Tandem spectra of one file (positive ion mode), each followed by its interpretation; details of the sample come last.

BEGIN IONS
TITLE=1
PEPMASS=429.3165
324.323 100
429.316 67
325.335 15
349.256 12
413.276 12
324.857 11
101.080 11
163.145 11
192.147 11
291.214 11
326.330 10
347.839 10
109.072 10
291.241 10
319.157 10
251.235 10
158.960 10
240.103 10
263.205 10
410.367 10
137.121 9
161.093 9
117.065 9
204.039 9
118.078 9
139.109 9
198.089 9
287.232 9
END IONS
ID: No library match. Formula: undetermined. Fragments with one fitting formula: 117.065 C4H9N2O2+. Observed at 7.8 min.

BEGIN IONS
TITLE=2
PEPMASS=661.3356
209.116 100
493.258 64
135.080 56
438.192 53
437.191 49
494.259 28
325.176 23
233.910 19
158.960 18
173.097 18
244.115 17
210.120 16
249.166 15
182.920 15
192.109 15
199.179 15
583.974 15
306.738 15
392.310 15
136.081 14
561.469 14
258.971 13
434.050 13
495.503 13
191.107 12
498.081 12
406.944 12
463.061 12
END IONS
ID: Ion formula probably C39H49O9+. A better scan would help confirm this. Observed at 6.2 min.

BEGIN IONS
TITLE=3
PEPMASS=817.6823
184.073 100 C5H15NO4P+
675.624 13
633.574 12
705.393 11
335.174 11
389.210 11
397.208 9
89.058 9
186.074 9
471.294 9
519.404 9
365.223 9
138.057 9
256.897 9
492.279 9
345.999 8
390.285 8
461.220 8
634.594 8
658.663 8
479.294 8
603.528 8
183.917 8
256.082 8
265.270 8
282.158 8
393.978 8
649.199 8
END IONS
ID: Ion formula probably C46H94N2O7P+. A better scan would help confirm this. Observed at 7.9 min.

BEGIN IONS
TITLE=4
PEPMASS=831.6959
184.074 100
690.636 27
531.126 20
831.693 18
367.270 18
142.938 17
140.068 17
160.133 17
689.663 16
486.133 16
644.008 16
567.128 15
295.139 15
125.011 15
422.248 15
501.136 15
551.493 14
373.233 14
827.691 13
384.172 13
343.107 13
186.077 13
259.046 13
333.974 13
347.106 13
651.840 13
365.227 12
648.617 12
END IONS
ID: Ion formula probably C47H96N2O7P+. Observed at 7.2 min.

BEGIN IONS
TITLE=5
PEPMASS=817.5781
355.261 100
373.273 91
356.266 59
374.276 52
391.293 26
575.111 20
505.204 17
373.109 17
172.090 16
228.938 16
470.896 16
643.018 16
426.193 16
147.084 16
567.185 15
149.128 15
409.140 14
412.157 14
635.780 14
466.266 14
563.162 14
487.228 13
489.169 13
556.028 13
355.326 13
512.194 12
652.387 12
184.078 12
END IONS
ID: Ion formula probably C48H81O10+. Some main peaks are unassigned, so the spectrum may be mixed. Observed at 5.5 min.

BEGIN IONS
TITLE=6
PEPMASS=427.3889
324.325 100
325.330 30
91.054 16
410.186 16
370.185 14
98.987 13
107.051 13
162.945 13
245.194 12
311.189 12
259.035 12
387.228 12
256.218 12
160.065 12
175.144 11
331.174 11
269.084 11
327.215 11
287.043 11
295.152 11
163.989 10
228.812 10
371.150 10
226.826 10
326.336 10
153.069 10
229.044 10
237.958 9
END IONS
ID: Ion formula probably C25H51N2O3+. Some main peaks are unassigned, so the spectrum may be mixed. Observed at 6.8 min.

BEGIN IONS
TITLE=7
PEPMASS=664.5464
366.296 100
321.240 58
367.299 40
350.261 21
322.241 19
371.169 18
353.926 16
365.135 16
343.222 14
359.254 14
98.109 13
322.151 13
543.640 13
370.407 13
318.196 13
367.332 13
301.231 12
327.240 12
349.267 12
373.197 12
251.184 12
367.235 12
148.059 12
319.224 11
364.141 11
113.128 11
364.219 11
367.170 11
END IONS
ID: Ion formula probably C40H74NO6+. A better scan would help confirm this. Observed at 7.8 min.

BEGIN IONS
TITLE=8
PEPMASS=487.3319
244.169 100 C16H22NO+
245.164 15 C15H21N2O+
163.102 13
197.922 11
133.988 10
442.240 10
196.886 10
394.779 10
124.093 10
164.928 9
300.821 9
246.179 9
315.133 8
458.829 8
160.828 8
395.063 8
470.086 8
119.065 8
259.129 8
426.888 8
267.154 7
300.066 7
313.195 7 C24H25+
175.031 7
277.030 7
419.018 7
428.487 7
218.921 7
END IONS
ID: Ion formula probably C32H43N2O2+. Observed at 5.4 min.

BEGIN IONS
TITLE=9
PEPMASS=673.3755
673.374 100 precursor
381.257 41
315.104 33 C12H20NaO8+
527.319 24 C26H48NaO9+
503.246 16
528.320 9
382.263 7
316.112 6
172.141 6
333.116 4
211.130 4 C10H20NaO3+
407.184 4
169.047 3 C6H10NaO4+
357.195 3
529.327 3
374.193 3
409.179 3
154.134 3
504.248 3
351.179 3
317.105 3 C10H21O11+
505.255 3
383.264 3
135.115 2
317.841 2
240.097 2
155.133 2
241.874 2
END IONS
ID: Composition C32H58NaO13+; not identified further. Class: Fatty Acyls. Observed at 7.0 min.

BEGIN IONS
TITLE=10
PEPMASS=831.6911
184.072 100 C5H15NO4P+
831.700 16 precursor
186.074 13
185.075 9
225.013 7
575.500 7
75.904 6
104.102 5
125.000 5 C2H6O4P+
222.883 5
435.373 5
463.229 5
689.642 5
157.101 5 C12H13+
80.976 5
86.097 5 C5H12N+
544.160 5
647.609 5
97.044 5
337.277 5
519.128 5
778.591 5
98.985 4 H4O4P+
264.263 4
470.297 4
609.298 4
631.626 4
828.508 4
END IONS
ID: Ion formula probably C47H96N2O7P+. Observed at 8.2 min.

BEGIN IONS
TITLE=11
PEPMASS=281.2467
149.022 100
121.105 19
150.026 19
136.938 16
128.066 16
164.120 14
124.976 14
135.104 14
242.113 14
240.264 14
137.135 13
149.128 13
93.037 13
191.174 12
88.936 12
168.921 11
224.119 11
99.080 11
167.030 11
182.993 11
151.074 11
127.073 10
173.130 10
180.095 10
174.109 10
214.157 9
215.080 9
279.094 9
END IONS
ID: Ion formula probably C18H33O2+. A better scan would help confirm this. Some main peaks are unassigned, so the spectrum may be mixed. Observed at 7.7 min.

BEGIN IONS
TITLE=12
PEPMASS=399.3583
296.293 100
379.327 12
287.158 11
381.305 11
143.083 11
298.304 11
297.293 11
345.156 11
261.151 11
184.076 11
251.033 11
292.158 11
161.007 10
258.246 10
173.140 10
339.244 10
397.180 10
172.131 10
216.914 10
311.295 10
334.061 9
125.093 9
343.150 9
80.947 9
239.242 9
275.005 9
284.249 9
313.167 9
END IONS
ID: Likely formula C23H46N2O3 ([M+H]+, ion C23H47N2O3+). Some main peaks are unassigned, so the spectrum may be mixed. Observed at 6.8 min.

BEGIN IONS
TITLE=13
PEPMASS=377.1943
135.079 100 C9H11O+
209.114 37
107.050 21
136.083 15
209.165 10
108.050 10
91.058 10
159.076 10
210.118 10
287.161 10 C18H23O3+ (*c1ccc(C(C)(C)c2ccc(OCC(O)CO)cc2)cc1)
269.113 9
228.085 9
268.905 9
151.035 9
265.950 8
256.906 8
212.945 8
85.922 8
217.113 8
147.072 7
221.050 7
220.052 7
172.923 6
271.162 6
171.077 6
327.187 6
161.096 6 C11H13O+
183.020 6
END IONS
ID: [M+H]+ of C21H28O6, probably Bisphenol A bis(2,3-dihydroxypropyl) ether, CC(C)(c1ccc(OCC(O)CO)cc1)c1ccc(OCC(O)CO)cc1. Observed at 4.6 min.
Chance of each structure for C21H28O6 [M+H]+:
  83% Bisphenol A bis(2,3-dihydroxypropyl) ether, CC(C)(c1ccc(OCC(O)CO)cc1)c1ccc(OCC(O)CO)cc1
  17% none of these

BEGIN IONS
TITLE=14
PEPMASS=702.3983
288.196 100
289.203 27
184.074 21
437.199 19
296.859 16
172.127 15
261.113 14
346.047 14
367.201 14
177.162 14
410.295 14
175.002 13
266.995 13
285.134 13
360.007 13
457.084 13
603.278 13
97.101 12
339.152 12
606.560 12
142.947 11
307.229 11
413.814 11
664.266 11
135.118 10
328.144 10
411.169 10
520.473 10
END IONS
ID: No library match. Formula: undetermined. Fragments with one fitting formula: 135.118 C10H15+, 97.101 C7H13+. Observed at 6.3 min.

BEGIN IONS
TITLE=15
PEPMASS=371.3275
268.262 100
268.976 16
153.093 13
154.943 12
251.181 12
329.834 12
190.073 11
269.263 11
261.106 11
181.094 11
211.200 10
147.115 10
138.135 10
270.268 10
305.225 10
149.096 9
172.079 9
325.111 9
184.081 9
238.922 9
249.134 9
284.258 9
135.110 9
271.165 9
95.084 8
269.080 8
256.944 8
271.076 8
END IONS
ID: Ion formula probably C21H43N2O3+. Observed at 6.1 min.

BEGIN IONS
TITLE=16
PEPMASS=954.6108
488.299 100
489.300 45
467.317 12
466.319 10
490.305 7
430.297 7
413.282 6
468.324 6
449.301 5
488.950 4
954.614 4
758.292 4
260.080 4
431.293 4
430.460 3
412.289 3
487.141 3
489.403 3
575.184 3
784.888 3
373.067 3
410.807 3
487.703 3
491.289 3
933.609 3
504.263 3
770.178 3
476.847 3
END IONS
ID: Composition C52H86N2NaO12+; not identified further. The selected precursor is its M+1 isotope peak. Observed at 5.1 min.

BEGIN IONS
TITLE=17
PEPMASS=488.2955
488.298 100 precursor
470.287 18 C26H41NNaO5+
319.238 12
413.310 9
228.146 9
412.283 8
471.291 8
413.260 7
337.257 6 C17H37O6+
414.278 6 C26H38O4+•
131.054 6
200.142 5 C14H18N+
111.085 5
158.077 5
175.099 5 C11H13NO+•
241.155 5 C15H22NaO+
225.168 5
161.128 5
436.697 5
471.366 5
478.310 5
196.094 5 C8H15NNaO3+
230.991 5
415.264 5
461.284 5 C25H42NaO6+
237.168 4 C11H25O5+
281.137 4
188.918 4
END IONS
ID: Likely glycocholic acid, CC(CCC(=O)NCC(=O)O)C1CCC2C3C(O)CC4CC(O)CCC4(C)C3CC(O)C12C or a close isomer (C26H43NO6, [M+Na]+). Class: Steroids and steroid derivatives. A better scan would help confirm this. Observed at 5.0 min.
Chance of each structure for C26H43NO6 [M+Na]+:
  23% glycocholic acid, CC(CCC(=O)NCC(=O)O)C1CCC2C3C(O)CC4CC(O)CCC4(C)C3CC(O)C12C
  7% CC(CCC(=O)NCC(=O)O)C1CCC2C3(O)CCC4CC(O)CCC4(C)C3CC(O)C12C
  3% glycohyocholic acid, CC(CCC(=O)NCC(=O)O)C1CCC2C3C(O)C(O)C4CC(O)CCC4(C)C3CCC12C
  3% CC(CCC(=O)NCC(=O)O)C1CCC2C3CC(O)C4CC(O)CCC4(C)C3CC(O)C12C
  64% none of these

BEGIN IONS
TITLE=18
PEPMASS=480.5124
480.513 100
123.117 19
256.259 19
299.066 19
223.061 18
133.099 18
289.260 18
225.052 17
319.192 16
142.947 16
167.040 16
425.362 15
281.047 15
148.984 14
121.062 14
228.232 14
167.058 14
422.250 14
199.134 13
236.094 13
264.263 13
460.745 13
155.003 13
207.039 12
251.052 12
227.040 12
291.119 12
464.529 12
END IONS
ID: Ion formula probably C32H66NO+. A better scan would help confirm this. Some main peaks are unassigned, so the spectrum may be mixed. Observed at 8.3 min.

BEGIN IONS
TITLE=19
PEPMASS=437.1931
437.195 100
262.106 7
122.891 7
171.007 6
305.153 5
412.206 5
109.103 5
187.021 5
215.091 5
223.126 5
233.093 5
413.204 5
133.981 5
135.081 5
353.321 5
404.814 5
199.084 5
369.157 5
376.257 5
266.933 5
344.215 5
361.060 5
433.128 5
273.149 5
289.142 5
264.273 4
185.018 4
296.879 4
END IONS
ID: Ion formula probably C24H30NaO6+. A better scan would help confirm this. Observed at 6.1 min.

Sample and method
Sample origin: Pseudomonas aeruginosa
Acquired on: maXis
Treatment: bicarbonate
Strain: PACF09
Dataset: Bicarbonate and Pseudomonas 3D
Repository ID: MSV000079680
